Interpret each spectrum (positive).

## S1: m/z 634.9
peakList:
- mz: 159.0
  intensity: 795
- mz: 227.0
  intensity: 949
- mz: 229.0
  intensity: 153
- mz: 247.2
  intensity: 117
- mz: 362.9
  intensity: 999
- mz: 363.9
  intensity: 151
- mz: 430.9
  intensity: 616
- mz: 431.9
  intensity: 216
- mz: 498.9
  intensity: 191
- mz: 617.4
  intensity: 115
Reads as inorganic or metal-containing ion. Elutes at 12.5 min.

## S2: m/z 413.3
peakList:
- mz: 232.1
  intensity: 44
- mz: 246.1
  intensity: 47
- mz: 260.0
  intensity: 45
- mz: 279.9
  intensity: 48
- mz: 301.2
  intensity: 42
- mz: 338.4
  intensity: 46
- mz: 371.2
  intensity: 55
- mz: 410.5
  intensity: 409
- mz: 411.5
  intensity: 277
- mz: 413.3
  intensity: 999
Best ion formula, uncertain: C24H38NaO4+. A better scan would help confirm this. Elutes at 9.8 min.

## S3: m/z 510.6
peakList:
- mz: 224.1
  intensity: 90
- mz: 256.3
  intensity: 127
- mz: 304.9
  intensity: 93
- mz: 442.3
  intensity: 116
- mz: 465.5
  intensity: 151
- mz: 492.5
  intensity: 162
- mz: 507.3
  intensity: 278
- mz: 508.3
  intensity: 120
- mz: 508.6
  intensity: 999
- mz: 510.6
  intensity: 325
Best ion formula, uncertain: C34H72NO+. A better scan would help confirm this. Elutes at 12.3 min.

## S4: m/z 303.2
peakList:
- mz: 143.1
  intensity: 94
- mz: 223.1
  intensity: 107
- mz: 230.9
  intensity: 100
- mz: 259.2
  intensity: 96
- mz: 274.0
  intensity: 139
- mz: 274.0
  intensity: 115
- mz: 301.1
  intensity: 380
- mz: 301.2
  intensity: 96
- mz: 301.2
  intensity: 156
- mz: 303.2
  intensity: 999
Best ion formula, uncertain: C20H31O2+. A better scan would help confirm this. Elutes at 9.3 min.

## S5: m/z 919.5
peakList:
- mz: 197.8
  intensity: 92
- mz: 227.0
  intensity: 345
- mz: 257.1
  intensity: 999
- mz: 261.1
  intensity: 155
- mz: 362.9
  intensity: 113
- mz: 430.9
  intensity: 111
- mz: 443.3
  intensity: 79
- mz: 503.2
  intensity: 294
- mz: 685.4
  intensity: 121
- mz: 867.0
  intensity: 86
Best ion formula, uncertain: C47H85O13P2+. A better scan would help confirm this. Elutes at 11.7 min.

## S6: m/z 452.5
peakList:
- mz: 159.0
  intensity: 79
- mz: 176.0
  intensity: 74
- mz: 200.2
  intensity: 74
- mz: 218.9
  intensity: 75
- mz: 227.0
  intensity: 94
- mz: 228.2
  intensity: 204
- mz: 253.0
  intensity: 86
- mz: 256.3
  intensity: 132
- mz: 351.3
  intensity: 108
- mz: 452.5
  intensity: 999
Best ion formula, uncertain: C30H62NO+. A better scan would help confirm this. Elutes at 12.3 min.

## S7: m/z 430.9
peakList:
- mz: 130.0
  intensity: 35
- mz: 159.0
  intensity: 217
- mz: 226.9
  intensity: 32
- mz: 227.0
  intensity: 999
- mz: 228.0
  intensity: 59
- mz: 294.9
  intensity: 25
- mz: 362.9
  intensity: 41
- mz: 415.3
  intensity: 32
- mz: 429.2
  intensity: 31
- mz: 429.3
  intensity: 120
Reads as inorganic or metal-containing ion. Elutes at 11.9 min.

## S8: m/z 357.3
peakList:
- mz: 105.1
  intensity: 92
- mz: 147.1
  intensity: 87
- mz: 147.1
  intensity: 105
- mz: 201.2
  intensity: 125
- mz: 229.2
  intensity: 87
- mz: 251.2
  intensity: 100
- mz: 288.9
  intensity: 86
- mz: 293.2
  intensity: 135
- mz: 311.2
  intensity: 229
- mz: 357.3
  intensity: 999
Best ion formula, uncertain: C24H37O2+. Elutes at 9.7 min.

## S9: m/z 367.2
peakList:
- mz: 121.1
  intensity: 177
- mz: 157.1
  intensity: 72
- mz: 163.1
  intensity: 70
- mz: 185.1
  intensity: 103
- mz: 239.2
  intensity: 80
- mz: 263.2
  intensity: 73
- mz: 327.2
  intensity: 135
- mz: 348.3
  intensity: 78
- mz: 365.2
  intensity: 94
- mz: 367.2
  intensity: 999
Best ion formula, uncertain: C22H32NaO3+. Another ion of the same compound would help confirm this. Elutes at 7.6 min.

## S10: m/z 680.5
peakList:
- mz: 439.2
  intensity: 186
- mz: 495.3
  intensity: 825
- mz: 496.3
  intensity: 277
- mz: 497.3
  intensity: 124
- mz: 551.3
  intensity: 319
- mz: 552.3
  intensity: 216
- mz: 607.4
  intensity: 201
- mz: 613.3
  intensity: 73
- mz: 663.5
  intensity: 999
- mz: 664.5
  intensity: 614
Best ion formula, uncertain: C42H67NO4P+. Class: Organic phosphoric acids and derivatives. Elutes at 11.7 min.

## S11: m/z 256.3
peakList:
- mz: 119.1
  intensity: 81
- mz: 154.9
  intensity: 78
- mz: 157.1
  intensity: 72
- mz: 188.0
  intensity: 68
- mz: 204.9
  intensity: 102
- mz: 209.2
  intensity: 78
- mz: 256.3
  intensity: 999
Ion formula C16H34NO+; adduct and structure open. A better scan would help confirm this. Elutes at 9.1 min.

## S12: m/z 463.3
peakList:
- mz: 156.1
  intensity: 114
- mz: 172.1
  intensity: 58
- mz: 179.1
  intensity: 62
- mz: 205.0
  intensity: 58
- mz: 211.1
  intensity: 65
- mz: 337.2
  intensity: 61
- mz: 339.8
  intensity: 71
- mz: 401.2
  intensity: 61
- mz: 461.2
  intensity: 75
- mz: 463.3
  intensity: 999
Best ion formula, uncertain: C25H44NaO6+. Another ion of the same compound would help confirm this. Elutes at 6.4 min.

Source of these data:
Organism: Cyanobacteria
Instrument: maXis
Study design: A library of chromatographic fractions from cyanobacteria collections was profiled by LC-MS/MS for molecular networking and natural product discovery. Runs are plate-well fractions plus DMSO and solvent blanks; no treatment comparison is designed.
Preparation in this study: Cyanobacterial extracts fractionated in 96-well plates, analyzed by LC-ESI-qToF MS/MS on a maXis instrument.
Method: LC-ESI-qToF MS/MS, maXis
Title: Cyanobacteria
